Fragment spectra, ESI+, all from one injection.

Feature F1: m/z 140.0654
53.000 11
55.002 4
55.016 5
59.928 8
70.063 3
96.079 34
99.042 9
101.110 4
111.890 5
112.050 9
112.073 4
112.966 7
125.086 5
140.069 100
Small ions: 70.063 C4H8N+. Formula: undetermined. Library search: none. It comes off at 0.7 min.

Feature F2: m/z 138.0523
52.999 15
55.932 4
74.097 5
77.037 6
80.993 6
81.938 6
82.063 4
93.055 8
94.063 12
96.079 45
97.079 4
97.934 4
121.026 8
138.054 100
Mass differences fit NH3 to 121.026, CO2 to 94.063. Formula: undetermined. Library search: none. It comes off at 1.0 min.

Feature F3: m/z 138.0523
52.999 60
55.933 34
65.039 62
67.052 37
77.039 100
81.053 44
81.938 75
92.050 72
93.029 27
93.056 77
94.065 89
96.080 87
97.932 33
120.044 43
Formula: undetermined. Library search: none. It comes off at 1.0 min.

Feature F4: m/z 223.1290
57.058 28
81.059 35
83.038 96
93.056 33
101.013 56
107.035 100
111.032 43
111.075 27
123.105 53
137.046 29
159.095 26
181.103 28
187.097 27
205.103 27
Ion formula probably C11H20NaO3+. Another ion of the same compound would help confirm this. Much of the strong signal is not assigned to this ion. It comes off at 1.5 min.

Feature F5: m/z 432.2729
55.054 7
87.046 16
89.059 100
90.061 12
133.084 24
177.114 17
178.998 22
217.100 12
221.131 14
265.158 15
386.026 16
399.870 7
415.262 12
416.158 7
Small ions: 89.059 C4H9O2+, 55.054 C4H7+. Often a marker: 89.059 (polyethylene glycol unit); isomers are possible. Formula: undetermined. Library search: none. It comes off at 1.1 min.

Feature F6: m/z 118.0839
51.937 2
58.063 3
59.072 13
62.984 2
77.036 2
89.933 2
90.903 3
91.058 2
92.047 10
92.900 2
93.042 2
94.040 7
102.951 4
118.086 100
Mass differences fit C2H4O2 to 58.063. Small ions: 58.063 C3H8N+. Formula: undetermined. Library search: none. It comes off at 0.7 min.

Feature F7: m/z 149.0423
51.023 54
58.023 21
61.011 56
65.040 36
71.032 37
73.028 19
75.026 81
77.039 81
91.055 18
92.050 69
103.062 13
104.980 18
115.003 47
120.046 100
Possibly a dimer of the ion at 75.026. Small ions: 77.039 C6H5+, 73.028 C3H5O2+, 65.040 C5H5+. Formula: undetermined. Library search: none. It comes off at 1.3 min.

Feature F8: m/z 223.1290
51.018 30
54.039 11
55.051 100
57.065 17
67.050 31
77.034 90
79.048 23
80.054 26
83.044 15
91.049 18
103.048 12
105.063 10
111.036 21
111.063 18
Ion formula probably C11H20NaO3+. Another ion of the same compound would help confirm this. Much of the strong signal is not assigned to this ion. It comes off at 1.5 min.

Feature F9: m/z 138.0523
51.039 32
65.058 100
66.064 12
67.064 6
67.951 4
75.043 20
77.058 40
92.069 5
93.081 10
Small ions: 77.058 C3H9O2+, 75.043 C3H7O2+. Formula: undetermined. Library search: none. It comes off at 0.9 min.

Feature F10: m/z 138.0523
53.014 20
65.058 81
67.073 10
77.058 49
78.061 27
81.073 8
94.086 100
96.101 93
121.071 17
Small ions: 77.058 C3H9O2+. Formula: undetermined. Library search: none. It comes off at 0.9 min.

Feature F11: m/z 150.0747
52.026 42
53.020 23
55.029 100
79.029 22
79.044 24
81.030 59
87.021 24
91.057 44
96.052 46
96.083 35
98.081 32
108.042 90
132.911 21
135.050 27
Small ions: 55.029 C2H3N2+. Formula: undetermined. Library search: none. It comes off at 1.1 min.

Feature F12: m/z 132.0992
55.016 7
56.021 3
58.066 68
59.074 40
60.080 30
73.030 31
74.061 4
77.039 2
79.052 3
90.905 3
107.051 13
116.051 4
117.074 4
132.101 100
Small ions: 60.080 C3H10N+, 58.066 C3H8N+. Formula: undetermined. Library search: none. It comes off at 0.7 min.

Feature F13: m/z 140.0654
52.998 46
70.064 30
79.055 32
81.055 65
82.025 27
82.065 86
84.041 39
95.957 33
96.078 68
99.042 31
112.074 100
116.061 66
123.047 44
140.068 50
Small ions: 79.055 C6H7+, 70.064 C4H8N+. Often a marker: 70.064 (proline immonium); isomers are possible. Formula: undetermined. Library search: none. It comes off at 0.7 min.

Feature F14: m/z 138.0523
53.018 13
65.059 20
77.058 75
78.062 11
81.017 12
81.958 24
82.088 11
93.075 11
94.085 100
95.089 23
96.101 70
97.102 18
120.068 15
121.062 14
Small ions: 77.058 C3H9O2+. Formula: undetermined. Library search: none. It comes off at 0.9 min.

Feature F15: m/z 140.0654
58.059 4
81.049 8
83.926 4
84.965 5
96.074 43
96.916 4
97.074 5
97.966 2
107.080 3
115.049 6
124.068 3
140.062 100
Formula: undetermined. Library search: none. It comes off at 1.1 min.

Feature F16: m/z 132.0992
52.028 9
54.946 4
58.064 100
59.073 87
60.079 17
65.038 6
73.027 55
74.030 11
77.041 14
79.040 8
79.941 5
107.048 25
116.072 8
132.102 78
Mass differences fit C3H9N to 73.027. Small ions: 73.027 C3H5O2+, 60.079 C3H10N+, 58.064 C3H8N+. Formula: undetermined. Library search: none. It comes off at 0.6 min.

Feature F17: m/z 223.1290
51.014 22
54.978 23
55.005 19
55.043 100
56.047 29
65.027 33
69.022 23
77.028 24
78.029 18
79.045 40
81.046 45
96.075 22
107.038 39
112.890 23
Ion formula probably C11H20NaO3+. Another ion of the same compound would help confirm this. Much of the strong signal is not assigned to this ion. It comes off at 1.5 min.

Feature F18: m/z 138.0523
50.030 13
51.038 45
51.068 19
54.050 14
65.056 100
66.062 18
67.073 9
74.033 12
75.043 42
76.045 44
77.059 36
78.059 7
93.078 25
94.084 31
Small ions: 77.059 C3H9O2+, 75.043 C3H7O2+. Formula: undetermined. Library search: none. It comes off at 0.9 min.

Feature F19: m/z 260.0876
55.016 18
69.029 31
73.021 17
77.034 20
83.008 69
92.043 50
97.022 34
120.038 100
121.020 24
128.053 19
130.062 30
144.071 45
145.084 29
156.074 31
Formula: undetermined. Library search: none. It comes off at 1.4 min.

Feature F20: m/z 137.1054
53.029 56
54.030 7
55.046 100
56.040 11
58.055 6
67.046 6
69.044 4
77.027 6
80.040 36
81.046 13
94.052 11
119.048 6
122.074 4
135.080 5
Ion formula probably C8H13N2+. A better scan would help confirm this. Much of the strong signal is not assigned to this ion. It comes off at 1.1 min.

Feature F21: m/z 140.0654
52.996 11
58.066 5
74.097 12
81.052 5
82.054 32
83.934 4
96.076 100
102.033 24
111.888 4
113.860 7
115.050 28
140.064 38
Mass differences fit CO2 to 96.076. Formula: undetermined. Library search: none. It comes off at 1.2 min.

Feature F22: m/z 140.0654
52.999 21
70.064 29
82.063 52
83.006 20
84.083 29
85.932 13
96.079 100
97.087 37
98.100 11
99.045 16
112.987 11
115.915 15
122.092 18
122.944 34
Small ions: 70.064 C4H8N+. Often a marker: 70.064 (proline immonium); isomers are possible. Formula: undetermined. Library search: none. It comes off at 0.8 min.

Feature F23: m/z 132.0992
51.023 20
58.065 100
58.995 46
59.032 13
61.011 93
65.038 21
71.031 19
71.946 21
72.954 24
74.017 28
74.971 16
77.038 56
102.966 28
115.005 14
Small ions: 58.065 C3H8N+. Formula: undetermined. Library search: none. It comes off at 1.3 min.

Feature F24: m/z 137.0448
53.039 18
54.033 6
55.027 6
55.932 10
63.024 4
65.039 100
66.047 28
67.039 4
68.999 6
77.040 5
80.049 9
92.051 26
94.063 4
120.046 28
Ion formula probably C5H5N4O+. The call may need more than this one scan. It comes off at 1.3 min.

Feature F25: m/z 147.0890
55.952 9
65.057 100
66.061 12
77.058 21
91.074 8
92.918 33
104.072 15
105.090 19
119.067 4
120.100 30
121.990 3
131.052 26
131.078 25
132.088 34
Small ions: 105.090 C5H13O2+, 104.072 C4H10NO2+, 91.074 C4H11O2+. Formula: undetermined. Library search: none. It comes off at 1.0 min.

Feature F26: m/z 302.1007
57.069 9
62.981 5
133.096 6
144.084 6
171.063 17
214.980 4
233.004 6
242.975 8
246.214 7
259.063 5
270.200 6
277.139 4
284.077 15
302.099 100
Small ions: 133.096 C5H13N2O2+, 57.069 C4H9+. Formula: undetermined. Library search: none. It comes off at 1.2 min.

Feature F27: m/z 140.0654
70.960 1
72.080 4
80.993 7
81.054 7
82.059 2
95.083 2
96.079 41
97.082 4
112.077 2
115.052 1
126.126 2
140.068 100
Mass differences fit C3H9N to 80.993. Formula: undetermined. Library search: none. It comes off at 1.3 min.

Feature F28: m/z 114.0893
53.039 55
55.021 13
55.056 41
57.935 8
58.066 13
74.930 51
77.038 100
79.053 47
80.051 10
Mass differences fit H2O + NH3 to 79.053. Small ions: 58.066 C3H8N+. Formula: undetermined. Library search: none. It comes off at 1.0 min.

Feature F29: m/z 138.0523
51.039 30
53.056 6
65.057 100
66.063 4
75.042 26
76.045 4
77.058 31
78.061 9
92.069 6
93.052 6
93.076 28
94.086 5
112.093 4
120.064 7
Small ions: 77.058 C3H9O2+, 75.042 C3H7O2+. Formula: undetermined. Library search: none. It comes off at 0.9 min.

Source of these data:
Source: Antarctic bacteria
Instrument: Agilent QTOF
Treatment: sodium nitroprusside (SNP)
Study: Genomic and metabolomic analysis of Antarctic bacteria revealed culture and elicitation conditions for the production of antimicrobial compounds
